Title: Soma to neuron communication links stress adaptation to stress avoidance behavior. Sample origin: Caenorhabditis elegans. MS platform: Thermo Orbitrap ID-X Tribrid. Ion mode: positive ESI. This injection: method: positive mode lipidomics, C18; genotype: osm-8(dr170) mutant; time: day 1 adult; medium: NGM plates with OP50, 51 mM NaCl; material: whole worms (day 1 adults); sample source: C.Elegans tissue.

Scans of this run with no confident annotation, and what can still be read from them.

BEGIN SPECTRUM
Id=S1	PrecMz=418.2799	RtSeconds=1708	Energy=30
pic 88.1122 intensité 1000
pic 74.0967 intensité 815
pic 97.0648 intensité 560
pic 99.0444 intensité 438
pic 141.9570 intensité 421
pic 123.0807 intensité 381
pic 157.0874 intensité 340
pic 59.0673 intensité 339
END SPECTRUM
Best ion formula, uncertain: C21H40NO7+. A better scan would help confirm this. The spectrum may be mixed.
Fragment ions: 157.0874: C11H11N+• | 123.0807: C8H11O+ | 99.0444: C5H7O2+ | 97.0648: C6H9O+ | 88.1122: C5H14N+ | 74.0967: C4H12N+

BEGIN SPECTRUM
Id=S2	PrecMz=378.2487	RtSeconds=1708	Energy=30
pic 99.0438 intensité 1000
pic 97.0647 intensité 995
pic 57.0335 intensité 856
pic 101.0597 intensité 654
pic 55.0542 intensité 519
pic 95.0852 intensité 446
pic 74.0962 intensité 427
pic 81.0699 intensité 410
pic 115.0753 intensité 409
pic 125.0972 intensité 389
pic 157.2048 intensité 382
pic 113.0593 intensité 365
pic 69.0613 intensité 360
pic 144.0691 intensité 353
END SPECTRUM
Ion formula C18H36NO7+; adduct and structure open. A better scan would help confirm this. The spectrum may be mixed.
Fragment ions: 115.0753: C6H11O2+ | 113.0593: C6H9O2+ | 101.0597: C5H9O2+ | 99.0438: C5H7O2+ | 97.0647: C6H9O+ | 95.0852: C7H11+ | 81.0699: C6H9+ | 57.0335: C3H5O+ | 55.0542: C4H7+

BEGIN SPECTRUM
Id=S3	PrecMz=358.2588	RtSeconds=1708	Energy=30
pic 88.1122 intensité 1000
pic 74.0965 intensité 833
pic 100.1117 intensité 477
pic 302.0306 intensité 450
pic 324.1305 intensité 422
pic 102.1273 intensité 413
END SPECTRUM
Best ion formula, uncertain: C19H36NO5+. A better scan would help confirm this. The spectrum may be mixed.
Fragment ions: 102.1273: C6H16N+ | 100.1117: C6H14N+ | 88.1122: C5H14N+ | 74.0965: C4H12N+

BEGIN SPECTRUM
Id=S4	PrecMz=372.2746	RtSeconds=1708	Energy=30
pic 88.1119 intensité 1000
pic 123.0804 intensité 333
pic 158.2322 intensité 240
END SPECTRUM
Best ion formula, uncertain: C20H38NO5+. The spectrum may be mixed.
Fragment ions: 123.0804: C8H11O+ | 88.1119: C5H14N+

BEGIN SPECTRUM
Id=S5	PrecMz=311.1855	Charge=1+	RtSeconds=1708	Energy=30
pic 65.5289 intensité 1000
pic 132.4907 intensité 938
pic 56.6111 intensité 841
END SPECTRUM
Best ion formula, uncertain: C17H27O5+. Another ion of the same compound would help confirm this. Some main peaks are unassigned, so the spectrum may be mixed. The spectrum may be mixed.

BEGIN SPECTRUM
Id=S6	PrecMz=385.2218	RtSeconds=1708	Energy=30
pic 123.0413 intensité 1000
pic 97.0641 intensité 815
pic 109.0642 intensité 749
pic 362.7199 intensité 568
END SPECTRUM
Best ion formula, uncertain: C20H33O7+. Another ion of the same compound would help confirm this. The spectrum may be mixed.

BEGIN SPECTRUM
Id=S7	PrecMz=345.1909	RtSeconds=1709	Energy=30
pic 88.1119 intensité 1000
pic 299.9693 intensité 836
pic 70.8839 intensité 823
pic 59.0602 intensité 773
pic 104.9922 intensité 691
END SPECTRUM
Best ion formula, uncertain: C17H29O7+. Another ion of the same compound would help confirm this. Some main peaks are unassigned, so the spectrum may be mixed. The spectrum may be mixed.

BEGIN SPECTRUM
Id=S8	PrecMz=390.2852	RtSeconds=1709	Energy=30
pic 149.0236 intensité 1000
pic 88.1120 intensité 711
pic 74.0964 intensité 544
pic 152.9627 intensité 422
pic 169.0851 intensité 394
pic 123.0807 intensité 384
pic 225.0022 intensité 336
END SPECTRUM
Best ion formula, uncertain: C20H40NO6+. A better scan would help confirm this. The spectrum may be mixed.
Fragment ions: 169.0851: C9H13O3+ | 149.0236: C8H5O3+ | 123.0807: C8H11O+ | 88.1120: C5H14N+ | 74.0964: C4H12N+

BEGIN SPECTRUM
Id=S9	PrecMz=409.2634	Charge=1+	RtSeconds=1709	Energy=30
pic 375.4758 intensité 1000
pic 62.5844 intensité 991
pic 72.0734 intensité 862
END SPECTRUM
Best ion formula, uncertain: C19H38NO8+. The selected precursor is its M+1 isotope peak.

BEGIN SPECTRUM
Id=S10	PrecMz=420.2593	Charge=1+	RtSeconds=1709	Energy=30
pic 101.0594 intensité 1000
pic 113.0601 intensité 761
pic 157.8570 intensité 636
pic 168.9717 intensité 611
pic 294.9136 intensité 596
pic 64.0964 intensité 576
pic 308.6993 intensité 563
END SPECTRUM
Best ion formula, uncertain: C20H38NO8+. A better scan would help confirm this. Some main peaks are unassigned, so the spectrum may be mixed.

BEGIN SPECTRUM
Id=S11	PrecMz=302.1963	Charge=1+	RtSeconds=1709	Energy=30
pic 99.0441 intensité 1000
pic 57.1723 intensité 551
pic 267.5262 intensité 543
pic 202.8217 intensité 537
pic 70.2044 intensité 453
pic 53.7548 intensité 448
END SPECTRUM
Ion formula C15H28NO5+; adduct and structure open. A better scan would help confirm this. Some main peaks are unassigned, so the spectrum may be mixed.

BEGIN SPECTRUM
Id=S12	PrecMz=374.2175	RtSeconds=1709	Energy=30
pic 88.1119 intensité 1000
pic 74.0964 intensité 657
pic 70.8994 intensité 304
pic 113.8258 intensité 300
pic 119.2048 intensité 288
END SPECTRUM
Best ion formula, uncertain: C18H32NO7+. A better scan would help confirm this. The spectrum may be mixed.
Fragment ions: 88.1119: C5H14N+ | 74.0964: C4H12N+

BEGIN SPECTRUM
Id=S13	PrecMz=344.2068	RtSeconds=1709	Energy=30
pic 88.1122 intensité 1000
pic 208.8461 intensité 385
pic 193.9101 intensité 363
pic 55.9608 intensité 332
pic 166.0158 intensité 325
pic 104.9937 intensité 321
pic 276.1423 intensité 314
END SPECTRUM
Best ion formula, uncertain: C17H30NO6+. A better scan would help confirm this. Some main peaks are unassigned, so the spectrum may be mixed. The spectrum may be mixed.

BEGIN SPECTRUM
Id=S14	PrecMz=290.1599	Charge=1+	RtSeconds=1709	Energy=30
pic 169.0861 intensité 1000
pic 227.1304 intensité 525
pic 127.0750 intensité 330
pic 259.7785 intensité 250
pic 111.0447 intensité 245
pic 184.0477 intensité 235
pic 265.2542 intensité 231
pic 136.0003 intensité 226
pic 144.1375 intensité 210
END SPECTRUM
Ion formula C13H24NO6+; adduct and structure open. A better scan would help confirm this. The spectrum may be mixed.
Fragment ions: 169.0861: C9H13O3+ | 127.0750: C7H11O2+ | 111.0447: C6H7O2+

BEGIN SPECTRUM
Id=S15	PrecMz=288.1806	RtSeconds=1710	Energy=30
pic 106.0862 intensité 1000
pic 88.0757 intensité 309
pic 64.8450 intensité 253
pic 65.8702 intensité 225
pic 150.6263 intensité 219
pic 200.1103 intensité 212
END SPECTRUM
Best ion formula, uncertain: C14H26NO5+.
Candidates for C14H25NO5 [M+H]+, with the chance of each: O=C(O)CC1(CC(=O)N(CCO)CCO)CCCCC1 (0.08) | O=C(CC1(C(=O)O)CCCCCC1)N(CCO)CCO (0.05) | not listed (0.87)
Fragment ions: 106.0862: C4H12NO2+ | 88.0757: C4H10NO+

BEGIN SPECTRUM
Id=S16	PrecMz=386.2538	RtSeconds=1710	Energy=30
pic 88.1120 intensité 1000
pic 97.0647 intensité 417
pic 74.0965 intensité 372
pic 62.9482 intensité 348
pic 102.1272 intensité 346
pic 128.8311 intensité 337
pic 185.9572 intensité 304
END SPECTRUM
Ion formula C20H36NO6+; adduct and structure open. A better scan would help confirm this. The spectrum may be mixed.
Fragment ions: 102.1272: C6H16N+ | 97.0647: C6H9O+ | 88.1120: C5H14N+ | 74.0965: C4H12N+
